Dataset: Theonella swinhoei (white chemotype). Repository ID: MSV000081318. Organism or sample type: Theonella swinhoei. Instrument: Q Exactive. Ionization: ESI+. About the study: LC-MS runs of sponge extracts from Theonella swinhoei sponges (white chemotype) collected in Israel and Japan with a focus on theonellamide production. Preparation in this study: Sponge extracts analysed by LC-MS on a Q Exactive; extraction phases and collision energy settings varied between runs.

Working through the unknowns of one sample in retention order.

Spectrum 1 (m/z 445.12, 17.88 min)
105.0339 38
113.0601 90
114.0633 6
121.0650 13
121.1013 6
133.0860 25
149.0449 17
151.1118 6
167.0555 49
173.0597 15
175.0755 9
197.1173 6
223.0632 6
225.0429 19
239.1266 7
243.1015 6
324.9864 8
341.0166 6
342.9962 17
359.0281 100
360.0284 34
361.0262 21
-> Likely siloxane background ion. (p = 0.95)

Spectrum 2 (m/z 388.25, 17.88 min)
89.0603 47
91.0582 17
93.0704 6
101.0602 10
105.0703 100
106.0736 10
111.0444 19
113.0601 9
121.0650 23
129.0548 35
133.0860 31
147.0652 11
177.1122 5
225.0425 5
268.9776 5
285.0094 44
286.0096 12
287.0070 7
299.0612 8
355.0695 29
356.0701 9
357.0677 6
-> Likely siloxane background ion. This scan alone may not settle the call. (p = 0.93)

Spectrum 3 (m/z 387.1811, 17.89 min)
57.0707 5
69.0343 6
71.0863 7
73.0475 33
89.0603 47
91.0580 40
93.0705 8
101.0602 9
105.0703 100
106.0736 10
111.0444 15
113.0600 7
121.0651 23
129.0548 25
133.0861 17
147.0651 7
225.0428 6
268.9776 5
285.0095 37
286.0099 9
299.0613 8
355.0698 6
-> By mass alone: 121.0651 C8H9O+, 113.0600 C6H9O2+, 111.0444 C6H7O2+, 105.0703 C8H9+, 101.0602 C5H9O2+, 93.0705 C7H9+, 89.0603 C4H9O2+, 71.0863 C5H11+, 69.0343 C4H5O+, 57.0707 C4H9+. Commonly read as 89.0603 (polyethylene glycol unit), though other structures fit.

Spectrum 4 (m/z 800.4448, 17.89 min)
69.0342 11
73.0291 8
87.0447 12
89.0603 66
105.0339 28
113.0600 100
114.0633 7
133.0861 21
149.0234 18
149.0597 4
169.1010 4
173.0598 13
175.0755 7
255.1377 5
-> By mass alone: 113.0600 C6H9O2+, 89.0603 C4H9O2+, 87.0447 C4H7O2+, 73.0291 C3H5O2+, 69.0342 C4H5O+. Commonly read as 89.0603 (polyethylene glycol unit), though other structures fit.

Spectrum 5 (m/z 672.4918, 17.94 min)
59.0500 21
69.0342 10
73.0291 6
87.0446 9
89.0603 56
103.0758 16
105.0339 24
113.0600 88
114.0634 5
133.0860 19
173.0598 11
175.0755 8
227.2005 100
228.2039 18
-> By mass alone: 113.0600 C6H9O2+, 103.0758 C5H11O2+, 89.0603 C4H9O2+, 87.0446 C4H7O2+, 73.0291 C3H5O2+, 69.0342 C4H5O+, 59.0500 C3H7O+. Commonly read as 89.0603 (polyethylene glycol unit), though other structures fit.

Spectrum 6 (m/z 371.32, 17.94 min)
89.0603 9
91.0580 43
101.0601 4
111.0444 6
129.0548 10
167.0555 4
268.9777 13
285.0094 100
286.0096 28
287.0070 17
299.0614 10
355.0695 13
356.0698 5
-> Likely siloxane background ion. (p = 0.95)

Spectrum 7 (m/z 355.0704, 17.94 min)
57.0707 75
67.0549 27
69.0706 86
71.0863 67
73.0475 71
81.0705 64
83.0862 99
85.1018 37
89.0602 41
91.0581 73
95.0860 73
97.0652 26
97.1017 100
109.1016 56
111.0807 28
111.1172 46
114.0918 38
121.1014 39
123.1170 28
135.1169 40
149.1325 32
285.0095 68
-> By mass alone: 149.1325 C11H17+, 135.1169 C10H15+, 123.1170 C9H15+, 121.1014 C9H13+, 114.0918 C6H12NO+, 111.1172 C8H15+, 111.0807 C7H11O+, 109.1016 C8H13+, 97.1017 C7H13+, 97.0652 C6H9O+, 95.0860 C7H11+, 89.0602 C4H9O2+, 85.1018 C6H13+, 83.0862 C6H11+, 81.0705 C6H9+, 71.0863 C5H11+, 69.0706 C5H9+, 67.0549 C5H7+, 57.0707 C4H9+. Commonly read as 89.0602 (polyethylene glycol unit), though other structures fit.

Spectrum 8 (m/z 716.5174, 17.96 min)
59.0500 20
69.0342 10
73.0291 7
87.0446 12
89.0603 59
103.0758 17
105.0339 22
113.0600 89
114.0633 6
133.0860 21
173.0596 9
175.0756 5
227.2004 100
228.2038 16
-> By mass alone: 113.0600 C6H9O2+, 103.0758 C5H11O2+, 89.0603 C4H9O2+, 87.0446 C4H7O2+, 73.0291 C3H5O2+, 69.0342 C4H5O+, 59.0500 C3H7O+. Commonly read as 89.0603 (polyethylene glycol unit), though other structures fit.

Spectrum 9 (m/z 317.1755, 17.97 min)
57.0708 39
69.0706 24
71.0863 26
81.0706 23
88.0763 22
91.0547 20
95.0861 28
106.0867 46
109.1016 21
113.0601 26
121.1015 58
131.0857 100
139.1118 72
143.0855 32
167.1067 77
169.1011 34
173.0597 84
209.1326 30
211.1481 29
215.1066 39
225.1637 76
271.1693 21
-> By mass alone: 143.0855 C11H11+, 131.0857 C10H11+, 121.1015 C9H13+, 113.0601 C6H9O2+, 109.1016 C8H13+, 106.0867 C4H12NO2+, 95.0861 C7H11+, 91.0547 C7H7+, 88.0763 C4H10NO+, 81.0706 C6H9+, 71.0863 C5H11+, 69.0706 C5H9+, 57.0708 C4H9+. Commonly read as 91.0547 (benzyl or tropylium), though other structures fit.

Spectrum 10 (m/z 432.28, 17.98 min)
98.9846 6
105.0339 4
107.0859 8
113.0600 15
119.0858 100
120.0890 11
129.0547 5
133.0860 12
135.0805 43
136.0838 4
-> By mass alone: 119.0858 C9H11+, 113.0600 C6H9O2+, 107.0859 C8H11+.

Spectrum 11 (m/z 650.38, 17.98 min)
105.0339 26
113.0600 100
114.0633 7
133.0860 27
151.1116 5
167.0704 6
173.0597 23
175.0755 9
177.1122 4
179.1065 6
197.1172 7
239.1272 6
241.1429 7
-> By mass alone: 113.0600 C6H9O2+.

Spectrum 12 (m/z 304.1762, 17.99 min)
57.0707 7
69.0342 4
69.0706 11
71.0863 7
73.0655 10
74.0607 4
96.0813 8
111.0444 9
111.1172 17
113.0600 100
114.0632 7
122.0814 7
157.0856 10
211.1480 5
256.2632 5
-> By mass alone: 122.0814 C4H12NO3+, 113.0600 C6H9O2+, 111.1172 C8H15+, 111.0444 C6H7O2+, 96.0813 C6H10N+, 73.0655 C4H9O+, 71.0863 C5H11+, 69.0706 C5H9+, 57.0707 C4H9+.

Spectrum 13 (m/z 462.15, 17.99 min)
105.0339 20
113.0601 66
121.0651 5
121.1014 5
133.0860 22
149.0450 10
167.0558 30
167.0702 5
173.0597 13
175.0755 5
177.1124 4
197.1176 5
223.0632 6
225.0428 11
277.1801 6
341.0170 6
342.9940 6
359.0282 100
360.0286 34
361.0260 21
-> Likely siloxane background ion. (p = 0.95)

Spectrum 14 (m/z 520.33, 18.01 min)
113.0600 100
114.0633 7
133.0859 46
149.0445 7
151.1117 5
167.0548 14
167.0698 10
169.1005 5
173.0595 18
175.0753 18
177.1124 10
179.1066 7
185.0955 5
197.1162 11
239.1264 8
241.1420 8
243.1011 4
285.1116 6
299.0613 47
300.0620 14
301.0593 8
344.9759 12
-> Likely siloxane background ion. This scan alone may not settle the call. (p = 0.93)

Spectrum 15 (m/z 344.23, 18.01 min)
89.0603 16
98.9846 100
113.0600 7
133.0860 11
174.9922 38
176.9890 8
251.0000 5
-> By mass alone: 113.0600 C6H9O2+, 89.0603 C4H9O2+. Commonly read as 89.0603 (polyethylene glycol unit), though other structures fit.

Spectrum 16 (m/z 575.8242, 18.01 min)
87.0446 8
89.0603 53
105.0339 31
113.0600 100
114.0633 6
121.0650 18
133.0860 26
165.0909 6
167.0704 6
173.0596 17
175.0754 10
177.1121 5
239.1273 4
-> By mass alone: 113.0600 C6H9O2+, 89.0603 C4H9O2+, 87.0446 C4H7O2+. Commonly read as 89.0603 (polyethylene glycol unit), though other structures fit.

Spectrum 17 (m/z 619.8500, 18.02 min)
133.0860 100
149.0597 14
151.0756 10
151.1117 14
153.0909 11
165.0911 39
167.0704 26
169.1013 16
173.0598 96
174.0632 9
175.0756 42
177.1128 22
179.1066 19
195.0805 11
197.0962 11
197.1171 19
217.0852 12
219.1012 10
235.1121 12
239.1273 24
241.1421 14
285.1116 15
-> By mass alone: 169.1013 C13H13+.

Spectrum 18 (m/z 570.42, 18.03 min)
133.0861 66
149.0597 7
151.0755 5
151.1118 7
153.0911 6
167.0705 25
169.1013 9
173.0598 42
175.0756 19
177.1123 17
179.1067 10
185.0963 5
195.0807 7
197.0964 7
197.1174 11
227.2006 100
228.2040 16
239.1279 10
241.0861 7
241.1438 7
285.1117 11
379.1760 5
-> By mass alone: 169.1013 C13H13+.

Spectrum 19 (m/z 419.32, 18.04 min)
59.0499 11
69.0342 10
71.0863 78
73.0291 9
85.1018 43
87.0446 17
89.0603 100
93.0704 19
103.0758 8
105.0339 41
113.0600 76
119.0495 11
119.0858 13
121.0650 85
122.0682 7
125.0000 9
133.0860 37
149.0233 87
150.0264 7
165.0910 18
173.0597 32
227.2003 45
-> By mass alone: 121.0650 C8H9O+, 119.0858 C9H11+, 113.0600 C6H9O2+, 103.0758 C5H11O2+, 93.0704 C7H9+, 89.0603 C4H9O2+, 87.0446 C4H7O2+, 85.1018 C6H13+, 73.0291 C3H5O2+, 71.0863 C5H11+, 69.0342 C4H5O+, 59.0499 C3H7O+. Commonly read as 89.0603 (polyethylene glycol unit), though other structures fit.

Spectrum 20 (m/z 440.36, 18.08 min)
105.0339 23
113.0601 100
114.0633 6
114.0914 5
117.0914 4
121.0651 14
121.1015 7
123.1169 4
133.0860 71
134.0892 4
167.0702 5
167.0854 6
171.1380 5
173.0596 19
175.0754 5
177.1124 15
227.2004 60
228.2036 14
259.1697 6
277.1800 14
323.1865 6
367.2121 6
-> By mass alone: 121.1015 C9H13+, 121.0651 C8H9O+, 113.0601 C6H9O2+.

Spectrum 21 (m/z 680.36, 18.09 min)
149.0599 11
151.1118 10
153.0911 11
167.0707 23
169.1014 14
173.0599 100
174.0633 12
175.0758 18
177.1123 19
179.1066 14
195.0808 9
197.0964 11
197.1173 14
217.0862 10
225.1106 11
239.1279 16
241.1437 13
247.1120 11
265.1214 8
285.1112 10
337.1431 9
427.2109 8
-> By mass alone: 169.1014 C13H13+.

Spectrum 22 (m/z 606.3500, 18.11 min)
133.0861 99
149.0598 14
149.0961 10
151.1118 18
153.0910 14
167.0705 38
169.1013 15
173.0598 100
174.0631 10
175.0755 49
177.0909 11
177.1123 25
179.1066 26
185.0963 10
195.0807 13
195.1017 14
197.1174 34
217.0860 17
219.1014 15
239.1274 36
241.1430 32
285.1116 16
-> By mass alone: 169.1013 C13H13+.
